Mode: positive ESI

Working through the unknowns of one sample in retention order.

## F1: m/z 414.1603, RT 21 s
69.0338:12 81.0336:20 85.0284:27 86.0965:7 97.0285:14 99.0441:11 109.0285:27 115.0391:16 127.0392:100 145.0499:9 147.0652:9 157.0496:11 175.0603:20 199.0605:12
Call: C15H28NO12+; most likely C15H24O12 as [M+NH4]+. No structure assigned. Confidence 0.80.
Annotated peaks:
  69.0338 = C4H5O+
  81.0336 = C5H5O+
  85.0284 = C4H5O2+
  97.0285 = C5H5O2+
  99.0441 = C5H7O2+
  109.0285 = C6H5O2+
  115.0391 = C5H7O3+
  127.0392 = C6H7O3+
  145.0499 = C6H9O4+
  147.0652 = C6H11O4+
  157.0496 = C7H9O4+
  175.0603 = C7H11O5+
  199.0605 = C9H11O5+

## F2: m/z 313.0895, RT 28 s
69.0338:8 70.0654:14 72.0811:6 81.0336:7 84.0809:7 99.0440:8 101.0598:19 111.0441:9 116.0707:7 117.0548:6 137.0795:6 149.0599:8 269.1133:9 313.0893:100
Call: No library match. No formula scored well. By mass alone: 117.0548 C5H9O3+, 116.0707 C5H10NO2+, 111.0441 C6H7O2+, 101.0598 C5H9O2+, 99.0440 C5H7O2+, 84.0809 C5H10N+, 81.0336 C5H5O+, 72.0811 C4H10N+, 70.0654 C4H8N+, 69.0338 C4H5O+.

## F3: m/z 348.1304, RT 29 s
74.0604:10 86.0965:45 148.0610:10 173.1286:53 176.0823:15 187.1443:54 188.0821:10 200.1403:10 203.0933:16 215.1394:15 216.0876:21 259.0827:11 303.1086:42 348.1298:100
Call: Best ion formula, uncertain: C15H18N5O5+. A better scan would help confirm this. Confidence 0.79.
Annotated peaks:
  74.0604 = C3H8NO+
  86.0965 = C5H12N+
  176.0823 = C9H10N3O+
  188.0821 = C10H10N3O+
  203.0933 = C10H11N4O+
  216.0876 = C10H10N5O+
  259.0827 = C12H11N4O3+ loss of C3H7NO2
  303.1086 = C14H15N4O4+ loss of CH3NO
  348.1298 = C15H18N5O5+ (precursor)

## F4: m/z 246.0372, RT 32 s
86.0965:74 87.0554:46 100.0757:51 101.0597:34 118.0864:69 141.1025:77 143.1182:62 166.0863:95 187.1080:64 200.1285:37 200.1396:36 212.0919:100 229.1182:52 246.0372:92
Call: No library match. No formula scored well. By mass alone: 87.0554 C3H7N2O+.

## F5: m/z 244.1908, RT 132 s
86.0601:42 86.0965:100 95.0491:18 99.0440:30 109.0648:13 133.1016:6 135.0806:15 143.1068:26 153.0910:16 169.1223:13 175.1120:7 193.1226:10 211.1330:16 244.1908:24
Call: C13H26NO3+; most likely C13H25NO3 as [M+H]+. No structure assigned. Confidence 0.89.
Annotated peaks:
  86.0601 = C4H8NO+
  86.0965 = C5H12N+
  95.0491 = C6H7O+
  99.0440 = C5H7O2+
  109.0648 = C7H9O+
  133.1016 = C10H13+
  143.1068 = C8H15O2+
  169.1223 = C10H17O2+ loss of C3H9NO
  244.1908 = C13H26NO3+ (precursor)

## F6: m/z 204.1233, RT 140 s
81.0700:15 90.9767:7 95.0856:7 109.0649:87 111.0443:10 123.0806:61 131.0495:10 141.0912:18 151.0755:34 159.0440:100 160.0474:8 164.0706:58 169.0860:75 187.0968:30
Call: C9H18NO4+; most likely C9H14O4 as [M+NH4]+. No structure assigned. Confidence 0.97.
Annotated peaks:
  81.0700 = C6H9+
  95.0856 = C7H11+
  109.0649 = C7H9O+ loss of C2H9NO3
  111.0443 = C6H7O2+ loss of C3H11NO2
  123.0806 = C8H11O+ loss of CH7NO3
  141.0912 = C8H13O2+ loss of CH5NO2
  151.0755 = C9H11O2+ loss of 2 H2O + NH3
  169.0860 = C9H13O3+ loss of H2O + NH3
  187.0968 = C9H15O4+ loss of NH3
Candidates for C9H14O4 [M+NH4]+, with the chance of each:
  0.18 1,1-Cyclopentanediacetic acid, O=C(O)CC1(CC(=O)O)CCCC1
  0.82 other

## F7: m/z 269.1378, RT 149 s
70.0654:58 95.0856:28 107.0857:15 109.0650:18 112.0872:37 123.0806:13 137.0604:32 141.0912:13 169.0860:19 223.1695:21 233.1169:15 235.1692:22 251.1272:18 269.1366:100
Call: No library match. No formula scored well. Losses from the precursor: H2O to 251.1272, 2 H2O to 233.1169, C6H10O4 to 123.0806, C6H10O5 to 107.0857. By mass alone: 141.0912 C8H13O2+, 137.0604 C8H9O2+, 123.0806 C8H11O+, 112.0872 C5H10N3+, 109.0650 C7H9O+, 107.0857 C8H11+, 95.0856 C7H11+, 70.0654 C4H8N+.

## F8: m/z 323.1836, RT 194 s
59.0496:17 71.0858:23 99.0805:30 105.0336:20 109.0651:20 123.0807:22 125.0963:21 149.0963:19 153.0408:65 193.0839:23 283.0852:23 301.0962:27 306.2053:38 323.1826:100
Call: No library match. No formula scored well. By mass alone: 149.0963 C10H13O+, 125.0963 C8H13O+, 123.0807 C8H11O+, 109.0651 C7H9O+, 99.0805 C6H11O+, 71.0858 C5H11+, 59.0496 C3H7O+.

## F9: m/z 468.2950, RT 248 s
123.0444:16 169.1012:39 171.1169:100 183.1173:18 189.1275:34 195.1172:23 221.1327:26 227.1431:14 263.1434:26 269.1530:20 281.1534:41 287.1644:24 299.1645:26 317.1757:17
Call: Best ion formula, uncertain: C25H42NO7+. Confidence 0.59.
Annotated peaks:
  123.0444 = C7H7O2+
  169.1012 = C13H13+
  171.1169 = C13H15+
  183.1173 = C14H15+
  189.1275 = C13H17O+
  195.1172 = C15H15+
  221.1327 = C17H17+
  227.1431 = C16H19O+
Candidates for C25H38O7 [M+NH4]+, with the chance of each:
  0.07 CCC(C)(C)C(=O)OC1CC(C)=CC2=CC(OO)C(C)C(CCC3CC(O)CC(=O)O3)C21
  0.03 C=CCC(C)(C)C(=O)OC1CC(O)C=C2C=CC(C)C(CCC(O)CC(O)CC(=O)O)C21
  0.03 CCC(CC)(OC)C(=O)OC1CC(O)C=C2C=CC(C)C(CCC3CC(O)CC(=O)O3)C21
  0.87 other
